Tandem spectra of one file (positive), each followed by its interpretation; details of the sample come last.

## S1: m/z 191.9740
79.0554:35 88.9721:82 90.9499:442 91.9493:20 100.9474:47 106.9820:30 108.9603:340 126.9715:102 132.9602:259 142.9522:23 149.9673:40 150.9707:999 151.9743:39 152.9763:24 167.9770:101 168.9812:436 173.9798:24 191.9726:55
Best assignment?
Reads as inorganic or metal-containing ion. Elutes at 1.7 min.

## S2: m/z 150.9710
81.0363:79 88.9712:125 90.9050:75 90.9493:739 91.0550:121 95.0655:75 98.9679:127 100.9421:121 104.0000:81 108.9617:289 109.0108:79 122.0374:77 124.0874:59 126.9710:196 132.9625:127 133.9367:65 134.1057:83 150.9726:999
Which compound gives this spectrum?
Precursor loses C2H2O to 108.9617, C2H4O2 to 90.9493. Elutes at 1.7 min.

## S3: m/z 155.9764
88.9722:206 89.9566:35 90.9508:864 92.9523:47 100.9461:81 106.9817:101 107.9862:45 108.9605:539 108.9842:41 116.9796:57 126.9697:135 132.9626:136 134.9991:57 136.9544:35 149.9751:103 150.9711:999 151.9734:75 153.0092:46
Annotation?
Reads as inorganic or metal-containing ion. Elutes at 1.7 min.

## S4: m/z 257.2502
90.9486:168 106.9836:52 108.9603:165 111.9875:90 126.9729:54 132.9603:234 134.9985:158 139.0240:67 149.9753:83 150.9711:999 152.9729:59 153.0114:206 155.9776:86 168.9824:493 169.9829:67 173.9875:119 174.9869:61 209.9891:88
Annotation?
Reads as inorganic or metal-containing ion. Elutes at 1.7 min.

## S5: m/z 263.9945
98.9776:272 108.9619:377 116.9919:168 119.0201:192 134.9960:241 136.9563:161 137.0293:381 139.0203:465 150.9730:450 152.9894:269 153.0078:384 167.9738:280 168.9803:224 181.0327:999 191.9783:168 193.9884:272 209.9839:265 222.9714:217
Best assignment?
Unassigned. Elutes at 1.7 min.

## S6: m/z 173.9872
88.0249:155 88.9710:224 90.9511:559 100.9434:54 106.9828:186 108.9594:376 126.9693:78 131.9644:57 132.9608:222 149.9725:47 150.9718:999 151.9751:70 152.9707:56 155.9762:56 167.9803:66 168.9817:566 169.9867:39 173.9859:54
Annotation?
Reads as inorganic or metal-containing ion. Elutes at 1.7 min.

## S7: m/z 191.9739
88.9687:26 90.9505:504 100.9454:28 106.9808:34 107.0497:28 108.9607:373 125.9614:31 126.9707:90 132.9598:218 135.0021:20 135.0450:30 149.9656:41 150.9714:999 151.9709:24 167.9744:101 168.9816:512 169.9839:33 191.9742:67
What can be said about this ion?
Reads as inorganic or metal-containing ion. Elutes at 1.7 min.

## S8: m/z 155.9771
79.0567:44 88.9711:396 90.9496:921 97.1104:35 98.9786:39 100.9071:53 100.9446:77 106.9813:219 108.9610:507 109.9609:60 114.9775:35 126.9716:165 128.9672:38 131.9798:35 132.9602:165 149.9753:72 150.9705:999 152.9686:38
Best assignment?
Reads as inorganic or metal-containing ion. Elutes at 1.7 min.

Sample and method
The study covers: Mus musculus, Leishmania major
Instrument: maXis
Project: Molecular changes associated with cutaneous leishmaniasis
